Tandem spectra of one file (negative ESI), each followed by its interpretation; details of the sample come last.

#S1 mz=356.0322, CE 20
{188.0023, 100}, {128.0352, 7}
Tentative formulas, best first: C10H16NO9P2- (100% of fragment height). Fragments with one fitting formula: 128.0352 C5H6NO3-.

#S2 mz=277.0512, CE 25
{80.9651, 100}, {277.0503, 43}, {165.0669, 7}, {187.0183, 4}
Tentative formulas, best first: C9H13N2O6S- (93% of fragment height). Top candidate: [M-H]- of C9H14N2O6S. Assuming C9H13N2O6S-: fragments: 165.0669 C8H9N2O2-, 80.9651 HO3S-.

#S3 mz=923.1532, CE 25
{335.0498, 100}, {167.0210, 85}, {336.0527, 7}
Best ion formula, uncertain: C42H35O24-. A better scan would help confirm this. (p = 0.83).
Peaks: 167.0210 = C4H7O7-

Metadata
Species named by the depositors: Homo sapiens
Dataset: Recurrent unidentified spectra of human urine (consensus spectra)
